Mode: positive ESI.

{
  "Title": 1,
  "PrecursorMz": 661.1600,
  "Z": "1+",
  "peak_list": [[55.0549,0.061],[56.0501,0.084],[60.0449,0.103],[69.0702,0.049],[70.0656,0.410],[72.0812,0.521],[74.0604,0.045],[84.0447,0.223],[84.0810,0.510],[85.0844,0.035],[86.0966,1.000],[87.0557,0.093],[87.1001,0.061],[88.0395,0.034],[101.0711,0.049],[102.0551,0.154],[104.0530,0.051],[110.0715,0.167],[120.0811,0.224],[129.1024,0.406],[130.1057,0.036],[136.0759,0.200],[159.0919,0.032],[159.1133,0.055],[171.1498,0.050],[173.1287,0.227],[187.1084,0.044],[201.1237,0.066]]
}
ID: Formula candidates: C21H34N4O18P+ 0.13. By mass alone: 173.1287 C8H17N2O2+, 159.1133 C7H15N2O2+, 136.0759 C8H10NO+, 129.1024 C6H13N2O+, 120.0811 C8H10N+, 110.0715 C5H8N3+, 102.0551 C4H8NO2+, 87.0557 C3H7N2O+, 86.0966 C5H12N+, 84.0810 C5H10N+, 84.0447 C4H6NO+, 72.0812 C4H10N+, 70.0656 C4H8N+, 60.0449 C2H6NO+, 56.0501 C3H6N+, 55.0549 C4H7+. RT = 3.7 min

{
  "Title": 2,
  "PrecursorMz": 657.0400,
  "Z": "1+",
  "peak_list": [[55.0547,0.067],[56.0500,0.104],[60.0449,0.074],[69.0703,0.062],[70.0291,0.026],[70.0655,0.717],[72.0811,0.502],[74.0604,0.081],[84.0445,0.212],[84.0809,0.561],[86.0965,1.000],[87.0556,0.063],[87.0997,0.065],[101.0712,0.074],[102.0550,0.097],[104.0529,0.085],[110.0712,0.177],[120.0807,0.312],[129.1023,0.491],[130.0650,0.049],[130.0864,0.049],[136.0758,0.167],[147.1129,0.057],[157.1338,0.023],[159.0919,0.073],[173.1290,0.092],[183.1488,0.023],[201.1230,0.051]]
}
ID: By mass alone: 173.1290 C8H17N2O2+, 159.0919 C10H11N2+, 147.1129 C6H15N2O2+, 136.0758 C8H10NO+, 129.1023 C6H13N2O+, 120.0807 C8H10N+, 110.0712 C5H8N3+, 102.0550 C4H8NO2+, 101.0712 C4H9N2O+, 87.0556 C3H7N2O+, 86.0965 C5H12N+, 84.0809 C5H10N+, 84.0445 C4H6NO+, 74.0604 C3H8NO+, 72.0811 C4H10N+, 70.0655 C4H8N+, 69.0703 C5H9+, 60.0449 C2H6NO+, 56.0500 C3H6N+, 55.0547 C4H7+. RT = 3.9 min

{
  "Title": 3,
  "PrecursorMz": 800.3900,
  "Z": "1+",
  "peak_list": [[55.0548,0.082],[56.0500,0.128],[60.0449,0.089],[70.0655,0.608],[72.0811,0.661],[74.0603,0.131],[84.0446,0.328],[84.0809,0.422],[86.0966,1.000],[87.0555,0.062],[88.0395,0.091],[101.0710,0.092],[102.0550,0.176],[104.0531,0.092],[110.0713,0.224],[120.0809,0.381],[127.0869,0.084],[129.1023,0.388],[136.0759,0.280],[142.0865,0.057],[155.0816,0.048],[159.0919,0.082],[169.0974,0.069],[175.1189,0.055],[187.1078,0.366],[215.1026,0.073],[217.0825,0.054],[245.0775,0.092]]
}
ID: By mass alone: 169.0974 C8H13N2O2+, 159.0919 C10H11N2+, 142.0865 C7H12NO2+, 136.0759 C8H10NO+, 129.1023 C6H13N2O+, 127.0869 C6H11N2O+, 120.0809 C8H10N+, 110.0713 C5H8N3+, 102.0550 C4H8NO2+, 101.0710 C4H9N2O+, 88.0395 C3H6NO2+, 87.0555 C3H7N2O+, 86.0966 C5H12N+, 84.0809 C5H10N+, 84.0446 C4H6NO+, 74.0603 C3H8NO+, 72.0811 C4H10N+, 70.0655 C4H8N+, 60.0449 C2H6NO+, 56.0500 C3H6N+, 55.0548 C4H7+. RT = 3.9 min

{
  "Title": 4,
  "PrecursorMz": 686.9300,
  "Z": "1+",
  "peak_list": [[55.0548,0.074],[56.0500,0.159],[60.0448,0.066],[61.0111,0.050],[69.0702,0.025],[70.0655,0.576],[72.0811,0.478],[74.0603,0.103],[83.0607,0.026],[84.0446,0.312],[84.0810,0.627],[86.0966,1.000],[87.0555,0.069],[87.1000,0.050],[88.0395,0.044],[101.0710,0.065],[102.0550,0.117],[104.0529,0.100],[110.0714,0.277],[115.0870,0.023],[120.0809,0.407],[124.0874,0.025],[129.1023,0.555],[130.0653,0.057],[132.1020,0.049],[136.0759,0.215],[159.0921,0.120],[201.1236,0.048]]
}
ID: By mass alone: 159.0921 C10H11N2+, 136.0759 C8H10NO+, 130.0653 C9H8N+, 129.1023 C6H13N2O+, 120.0809 C8H10N+, 110.0714 C5H8N3+, 102.0550 C4H8NO2+, 101.0710 C4H9N2O+, 87.0555 C3H7N2O+, 86.0966 C5H12N+, 84.0810 C5H10N+, 84.0446 C4H6NO+, 74.0603 C3H8NO+, 72.0811 C4H10N+, 70.0655 C4H8N+, 60.0448 C2H6NO+, 56.0500 C3H6N+, 55.0548 C4H7+. RT = 4.0 min

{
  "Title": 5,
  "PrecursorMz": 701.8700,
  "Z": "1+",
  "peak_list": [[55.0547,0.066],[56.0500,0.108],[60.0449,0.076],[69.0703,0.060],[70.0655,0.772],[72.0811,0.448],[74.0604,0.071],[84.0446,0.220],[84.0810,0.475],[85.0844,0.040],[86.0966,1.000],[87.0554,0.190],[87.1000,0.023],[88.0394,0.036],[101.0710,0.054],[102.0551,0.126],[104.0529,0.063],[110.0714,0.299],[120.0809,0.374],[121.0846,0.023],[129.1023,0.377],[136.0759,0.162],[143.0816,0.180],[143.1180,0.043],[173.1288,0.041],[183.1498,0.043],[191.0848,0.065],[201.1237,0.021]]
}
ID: By mass alone: 143.0816 C6H11N2O2+, 136.0759 C8H10NO+, 129.1023 C6H13N2O+, 120.0809 C8H10N+, 110.0714 C5H8N3+, 102.0551 C4H8NO2+, 101.0710 C4H9N2O+, 87.0554 C3H7N2O+, 86.0966 C5H12N+, 84.0810 C5H10N+, 84.0446 C4H6NO+, 74.0604 C3H8NO+, 72.0811 C4H10N+, 70.0655 C4H8N+, 69.0703 C5H9+, 60.0449 C2H6NO+, 56.0500 C3H6N+, 55.0547 C4H7+. RT = 4.2 min

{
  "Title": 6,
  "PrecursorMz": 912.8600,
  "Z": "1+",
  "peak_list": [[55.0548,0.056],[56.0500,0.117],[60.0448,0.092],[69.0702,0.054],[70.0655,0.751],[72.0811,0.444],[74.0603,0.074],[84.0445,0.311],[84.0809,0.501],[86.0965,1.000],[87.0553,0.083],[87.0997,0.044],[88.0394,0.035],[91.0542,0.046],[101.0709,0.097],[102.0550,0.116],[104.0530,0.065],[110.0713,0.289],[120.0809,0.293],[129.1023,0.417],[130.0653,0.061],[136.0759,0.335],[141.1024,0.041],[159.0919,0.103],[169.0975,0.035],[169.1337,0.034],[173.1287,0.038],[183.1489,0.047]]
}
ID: By mass alone: 159.0919 C10H11N2+, 136.0759 C8H10NO+, 130.0653 C9H8N+, 129.1023 C6H13N2O+, 120.0809 C8H10N+, 110.0713 C5H8N3+, 102.0550 C4H8NO2+, 101.0709 C4H9N2O+, 87.0553 C3H7N2O+, 86.0965 C5H12N+, 84.0809 C5H10N+, 84.0445 C4H6NO+, 74.0603 C3H8NO+, 72.0811 C4H10N+, 70.0655 C4H8N+, 69.0702 C5H9+, 60.0448 C2H6NO+, 56.0500 C3H6N+, 55.0548 C4H7+. RT = 4.5 min

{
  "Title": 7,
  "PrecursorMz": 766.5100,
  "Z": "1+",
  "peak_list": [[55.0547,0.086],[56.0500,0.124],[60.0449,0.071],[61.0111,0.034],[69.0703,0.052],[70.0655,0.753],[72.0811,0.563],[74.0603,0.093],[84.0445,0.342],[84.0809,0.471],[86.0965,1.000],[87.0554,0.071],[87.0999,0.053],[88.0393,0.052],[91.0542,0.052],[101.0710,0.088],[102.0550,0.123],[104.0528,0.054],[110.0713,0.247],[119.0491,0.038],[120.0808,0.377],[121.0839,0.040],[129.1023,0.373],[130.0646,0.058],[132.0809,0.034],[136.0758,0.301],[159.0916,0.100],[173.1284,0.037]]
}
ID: By mass alone: 159.0916 C10H11N2+, 136.0758 C8H10NO+, 130.0646 C9H8N+, 129.1023 C6H13N2O+, 120.0808 C8H10N+, 110.0713 C5H8N3+, 102.0550 C4H8NO2+, 101.0710 C4H9N2O+, 91.0542 C7H7+, 88.0393 C3H6NO2+, 87.0554 C3H7N2O+, 86.0965 C5H12N+, 84.0809 C5H10N+, 84.0445 C4H6NO+, 74.0603 C3H8NO+, 72.0811 C4H10N+, 70.0655 C4H8N+, 69.0703 C5H9+, 60.0449 C2H6NO+, 56.0500 C3H6N+, 55.0547 C4H7+. RT = 4.6 min

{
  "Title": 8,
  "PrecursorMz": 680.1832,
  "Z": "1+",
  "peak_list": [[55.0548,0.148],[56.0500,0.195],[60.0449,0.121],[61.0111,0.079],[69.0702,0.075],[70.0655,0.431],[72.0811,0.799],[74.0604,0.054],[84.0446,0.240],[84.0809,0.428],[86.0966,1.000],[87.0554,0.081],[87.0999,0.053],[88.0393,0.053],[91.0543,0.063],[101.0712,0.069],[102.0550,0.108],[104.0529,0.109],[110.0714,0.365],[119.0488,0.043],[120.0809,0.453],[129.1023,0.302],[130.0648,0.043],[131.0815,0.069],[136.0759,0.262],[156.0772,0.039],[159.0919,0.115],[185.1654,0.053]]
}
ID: By mass alone: 159.0919 C10H11N2+, 136.0759 C8H10NO+, 131.0815 C5H11N2O2+, 129.1023 C6H13N2O+, 120.0809 C8H10N+, 110.0714 C5H8N3+, 102.0550 C4H8NO2+, 101.0712 C4H9N2O+, 91.0543 C7H7+, 88.0393 C3H6NO2+, 87.0554 C3H7N2O+, 86.0966 C5H12N+, 84.0809 C5H10N+, 84.0446 C4H6NO+, 74.0604 C3H8NO+, 72.0811 C4H10N+, 70.0655 C4H8N+, 69.0702 C5H9+, 60.0449 C2H6NO+, 56.0500 C3H6N+, 55.0548 C4H7+. RT = 4.6 min

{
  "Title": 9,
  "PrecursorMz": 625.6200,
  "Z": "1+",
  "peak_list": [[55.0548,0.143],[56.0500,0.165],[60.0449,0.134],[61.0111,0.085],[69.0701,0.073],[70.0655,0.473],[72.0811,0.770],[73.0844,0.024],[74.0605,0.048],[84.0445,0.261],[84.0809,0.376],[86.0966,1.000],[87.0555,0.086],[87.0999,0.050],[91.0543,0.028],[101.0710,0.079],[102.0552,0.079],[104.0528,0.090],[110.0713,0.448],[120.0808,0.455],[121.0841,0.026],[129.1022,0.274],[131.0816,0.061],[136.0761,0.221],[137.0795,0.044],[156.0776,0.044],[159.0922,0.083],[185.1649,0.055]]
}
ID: By mass alone: 159.0922 C10H11N2+, 136.0761 C8H10NO+, 131.0816 C5H11N2O2+, 129.1022 C6H13N2O+, 120.0808 C8H10N+, 110.0713 C5H8N3+, 102.0552 C4H8NO2+, 101.0710 C4H9N2O+, 87.0555 C3H7N2O+, 86.0966 C5H12N+, 84.0809 C5H10N+, 84.0445 C4H6NO+, 72.0811 C4H10N+, 70.0655 C4H8N+, 69.0701 C5H9+, 60.0449 C2H6NO+, 56.0500 C3H6N+, 55.0548 C4H7+. RT = 4.6 min

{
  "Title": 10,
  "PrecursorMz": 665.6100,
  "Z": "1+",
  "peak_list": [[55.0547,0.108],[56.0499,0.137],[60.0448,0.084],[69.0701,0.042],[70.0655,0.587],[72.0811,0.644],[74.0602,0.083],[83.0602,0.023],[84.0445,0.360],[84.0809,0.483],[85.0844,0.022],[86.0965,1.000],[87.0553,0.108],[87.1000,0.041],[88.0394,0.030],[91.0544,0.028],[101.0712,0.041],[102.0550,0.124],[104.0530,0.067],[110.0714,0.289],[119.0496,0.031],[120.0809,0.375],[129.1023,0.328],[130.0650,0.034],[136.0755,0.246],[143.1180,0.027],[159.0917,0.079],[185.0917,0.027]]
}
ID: By mass alone: 159.0917 C10H11N2+, 129.1023 C6H13N2O+, 120.0809 C8H10N+, 110.0714 C5H8N3+, 102.0550 C4H8NO2+, 87.0553 C3H7N2O+, 86.0965 C5H12N+, 84.0809 C5H10N+, 84.0445 C4H6NO+, 74.0602 C3H8NO+, 72.0811 C4H10N+, 70.0655 C4H8N+, 60.0448 C2H6NO+, 56.0499 C3H6N+, 55.0547 C4H7+. RT = 4.7 min

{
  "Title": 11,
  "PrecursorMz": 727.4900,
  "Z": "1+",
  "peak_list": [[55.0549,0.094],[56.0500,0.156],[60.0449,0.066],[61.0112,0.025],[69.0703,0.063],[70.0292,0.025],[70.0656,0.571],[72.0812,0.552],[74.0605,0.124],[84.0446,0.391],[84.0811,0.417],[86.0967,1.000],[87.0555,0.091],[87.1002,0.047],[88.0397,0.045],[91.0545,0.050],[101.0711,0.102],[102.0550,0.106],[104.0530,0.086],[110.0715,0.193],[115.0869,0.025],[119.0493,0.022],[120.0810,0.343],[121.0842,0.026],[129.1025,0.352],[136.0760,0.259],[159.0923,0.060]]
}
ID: Formula candidates: C42H67N2O8+ 0.20. By mass alone: 159.0923 C10H11N2+, 136.0760 C8H10NO+, 129.1025 C6H13N2O+, 120.0810 C8H10N+, 110.0715 C5H8N3+, 102.0550 C4H8NO2+, 101.0711 C4H9N2O+, 87.0555 C3H7N2O+, 86.0967 C5H12N+, 84.0811 C5H10N+, 84.0446 C4H6NO+, 74.0605 C3H8NO+, 72.0812 C4H10N+, 70.0656 C4H8N+, 69.0703 C5H9+, 60.0449 C2H6NO+, 56.0500 C3H6N+, 55.0549 C4H7+. RT = 4.8 min

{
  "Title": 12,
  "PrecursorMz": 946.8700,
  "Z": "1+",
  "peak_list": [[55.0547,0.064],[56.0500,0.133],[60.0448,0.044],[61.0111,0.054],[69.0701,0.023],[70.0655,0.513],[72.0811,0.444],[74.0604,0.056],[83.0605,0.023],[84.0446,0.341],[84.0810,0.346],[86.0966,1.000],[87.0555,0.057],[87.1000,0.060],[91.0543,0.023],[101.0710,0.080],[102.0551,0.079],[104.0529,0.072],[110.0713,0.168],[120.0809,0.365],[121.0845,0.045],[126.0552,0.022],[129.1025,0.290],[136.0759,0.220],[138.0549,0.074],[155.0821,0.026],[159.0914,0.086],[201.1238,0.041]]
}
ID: By mass alone: 159.0914 C10H11N2+, 138.0549 C7H8NO2+, 136.0759 C8H10NO+, 129.1025 C6H13N2O+, 120.0809 C8H10N+, 110.0713 C5H8N3+, 102.0551 C4H8NO2+, 101.0710 C4H9N2O+, 87.0555 C3H7N2O+, 86.0966 C5H12N+, 84.0810 C5H10N+, 84.0446 C4H6NO+, 74.0604 C3H8NO+, 72.0811 C4H10N+, 70.0655 C4H8N+, 56.0500 C3H6N+, 55.0547 C4H7+. RT = 5.0 min

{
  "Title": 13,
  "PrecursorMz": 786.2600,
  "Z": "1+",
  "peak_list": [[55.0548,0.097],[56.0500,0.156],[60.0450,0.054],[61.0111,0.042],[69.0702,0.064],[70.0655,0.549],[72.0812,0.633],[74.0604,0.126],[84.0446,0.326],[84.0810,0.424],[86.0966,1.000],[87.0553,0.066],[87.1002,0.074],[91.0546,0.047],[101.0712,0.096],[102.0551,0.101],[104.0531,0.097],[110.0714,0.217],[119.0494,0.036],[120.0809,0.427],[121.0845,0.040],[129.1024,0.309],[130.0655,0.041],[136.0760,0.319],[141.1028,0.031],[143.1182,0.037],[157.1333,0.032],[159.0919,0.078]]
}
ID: By mass alone: 159.0919 C10H11N2+, 136.0760 C8H10NO+, 129.1024 C6H13N2O+, 120.0809 C8H10N+, 110.0714 C5H8N3+, 102.0551 C4H8NO2+, 101.0712 C4H9N2O+, 87.0553 C3H7N2O+, 86.0966 C5H12N+, 84.0810 C5H10N+, 84.0446 C4H6NO+, 74.0604 C3H8NO+, 72.0812 C4H10N+, 70.0655 C4H8N+, 69.0702 C5H9+, 60.0450 C2H6NO+, 56.0500 C3H6N+, 55.0548 C4H7+. RT = 5.1 min

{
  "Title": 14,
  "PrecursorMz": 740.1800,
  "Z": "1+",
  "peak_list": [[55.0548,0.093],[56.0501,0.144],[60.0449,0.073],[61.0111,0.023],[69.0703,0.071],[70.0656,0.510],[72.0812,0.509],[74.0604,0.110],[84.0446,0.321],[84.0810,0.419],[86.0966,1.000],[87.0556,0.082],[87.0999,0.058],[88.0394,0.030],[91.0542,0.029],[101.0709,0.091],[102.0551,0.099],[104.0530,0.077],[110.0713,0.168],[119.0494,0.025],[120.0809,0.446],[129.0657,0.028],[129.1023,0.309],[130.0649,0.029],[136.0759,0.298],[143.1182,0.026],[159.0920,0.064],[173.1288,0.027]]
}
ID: By mass alone: 159.0920 C10H11N2+, 136.0759 C8H10NO+, 129.1023 C6H13N2O+, 120.0809 C8H10N+, 110.0713 C5H8N3+, 102.0551 C4H8NO2+, 101.0709 C4H9N2O+, 87.0556 C3H7N2O+, 86.0966 C5H12N+, 84.0810 C5H10N+, 84.0446 C4H6NO+, 74.0604 C3H8NO+, 72.0812 C4H10N+, 70.0656 C4H8N+, 69.0703 C5H9+, 60.0449 C2H6NO+, 56.0501 C3H6N+, 55.0548 C4H7+. RT = 5.1 min

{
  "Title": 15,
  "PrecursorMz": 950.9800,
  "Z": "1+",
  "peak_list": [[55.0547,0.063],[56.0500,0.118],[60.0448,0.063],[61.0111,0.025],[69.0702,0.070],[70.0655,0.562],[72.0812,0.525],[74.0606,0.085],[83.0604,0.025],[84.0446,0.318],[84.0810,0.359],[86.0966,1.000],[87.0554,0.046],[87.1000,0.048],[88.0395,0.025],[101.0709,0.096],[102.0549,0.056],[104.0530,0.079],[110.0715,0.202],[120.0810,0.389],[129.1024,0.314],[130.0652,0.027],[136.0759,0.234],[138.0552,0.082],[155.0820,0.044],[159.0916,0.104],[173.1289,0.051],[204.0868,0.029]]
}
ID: By mass alone: 173.1289 C8H17N2O2+, 159.0916 C10H11N2+, 138.0552 C7H8NO2+, 136.0759 C8H10NO+, 129.1024 C6H13N2O+, 120.0810 C8H10N+, 110.0715 C5H8N3+, 102.0549 C4H8NO2+, 101.0709 C4H9N2O+, 86.0966 C5H12N+, 84.0810 C5H10N+, 84.0446 C4H6NO+, 74.0606 C3H8NO+, 72.0812 C4H10N+, 70.0655 C4H8N+, 69.0702 C5H9+, 60.0448 C2H6NO+, 56.0500 C3H6N+, 55.0547 C4H7+. RT = 5.1 min

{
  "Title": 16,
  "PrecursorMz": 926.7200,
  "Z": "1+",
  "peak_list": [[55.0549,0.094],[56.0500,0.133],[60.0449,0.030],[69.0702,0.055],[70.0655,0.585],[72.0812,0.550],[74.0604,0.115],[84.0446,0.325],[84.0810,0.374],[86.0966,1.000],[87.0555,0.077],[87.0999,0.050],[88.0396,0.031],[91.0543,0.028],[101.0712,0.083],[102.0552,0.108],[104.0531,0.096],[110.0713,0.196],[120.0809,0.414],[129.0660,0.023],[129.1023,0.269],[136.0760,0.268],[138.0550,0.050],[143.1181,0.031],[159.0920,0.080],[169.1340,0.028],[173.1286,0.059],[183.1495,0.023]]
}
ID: By mass alone: 173.1286 C8H17N2O2+, 159.0920 C10H11N2+, 136.0760 C8H10NO+, 129.1023 C6H13N2O+, 120.0809 C8H10N+, 110.0713 C5H8N3+, 102.0552 C4H8NO2+, 101.0712 C4H9N2O+, 87.0555 C3H7N2O+, 86.0966 C5H12N+, 84.0810 C5H10N+, 84.0446 C4H6NO+, 74.0604 C3H8NO+, 72.0812 C4H10N+, 70.0655 C4H8N+, 69.0702 C5H9+, 56.0500 C3H6N+, 55.0549 C4H7+. RT = 5.2 min

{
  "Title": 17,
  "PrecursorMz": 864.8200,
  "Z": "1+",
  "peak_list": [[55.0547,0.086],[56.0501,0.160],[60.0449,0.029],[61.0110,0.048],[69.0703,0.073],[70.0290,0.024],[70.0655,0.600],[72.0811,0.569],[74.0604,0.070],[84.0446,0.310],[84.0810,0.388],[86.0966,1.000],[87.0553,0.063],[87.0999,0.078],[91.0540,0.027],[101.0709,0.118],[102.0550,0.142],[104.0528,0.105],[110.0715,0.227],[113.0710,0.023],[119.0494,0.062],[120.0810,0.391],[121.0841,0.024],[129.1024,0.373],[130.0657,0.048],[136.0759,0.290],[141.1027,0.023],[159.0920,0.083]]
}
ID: By mass alone: 159.0920 C10H11N2+, 136.0759 C8H10NO+, 129.1024 C6H13N2O+, 120.0810 C8H10N+, 110.0715 C5H8N3+, 102.0550 C4H8NO2+, 101.0709 C4H9N2O+, 87.0553 C3H7N2O+, 86.0966 C5H12N+, 84.0810 C5H10N+, 84.0446 C4H6NO+, 74.0604 C3H8NO+, 72.0811 C4H10N+, 70.0655 C4H8N+, 69.0703 C5H9+, 56.0501 C3H6N+, 55.0547 C4H7+. RT = 5.3 min

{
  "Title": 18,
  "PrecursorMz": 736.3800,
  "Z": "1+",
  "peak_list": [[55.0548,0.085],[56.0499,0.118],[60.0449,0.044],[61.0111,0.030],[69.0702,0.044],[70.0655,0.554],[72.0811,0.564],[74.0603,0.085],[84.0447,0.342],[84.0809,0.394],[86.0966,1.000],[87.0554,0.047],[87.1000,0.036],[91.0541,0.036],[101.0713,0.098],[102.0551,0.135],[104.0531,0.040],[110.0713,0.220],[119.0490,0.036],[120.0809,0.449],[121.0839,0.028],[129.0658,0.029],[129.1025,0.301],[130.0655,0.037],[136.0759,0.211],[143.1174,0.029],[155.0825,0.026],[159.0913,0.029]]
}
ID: Formula candidates: C40H54N3O10+ 0.13. By mass alone: 136.0759 C8H10NO+, 129.1025 C6H13N2O+, 120.0809 C8H10N+, 110.0713 C5H8N3+, 102.0551 C4H8NO2+, 101.0713 C4H9N2O+, 86.0966 C5H12N+, 84.0809 C5H10N+, 84.0447 C4H6NO+, 74.0603 C3H8NO+, 72.0811 C4H10N+, 70.0655 C4H8N+, 56.0499 C3H6N+, 55.0548 C4H7+. RT = 5.4 min

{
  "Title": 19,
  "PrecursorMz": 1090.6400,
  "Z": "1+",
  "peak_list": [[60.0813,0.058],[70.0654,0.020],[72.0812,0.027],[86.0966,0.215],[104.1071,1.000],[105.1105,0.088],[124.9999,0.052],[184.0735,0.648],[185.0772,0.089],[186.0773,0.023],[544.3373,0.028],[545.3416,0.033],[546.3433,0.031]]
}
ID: By mass alone: 104.1071 C5H14NO+, 86.0966 C5H12N+, 60.0813 C3H10N+. RT = 6.0 min

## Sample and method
Organism or sample type: Mus musculus
Mass spectrometer: Q Exactive
Extract: methanol-water (1:1)
Method: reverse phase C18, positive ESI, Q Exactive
Material: caecum
Dataset: ABX 3D Mouse Plates 1-16
Keywords: 3DMouse
MassIVE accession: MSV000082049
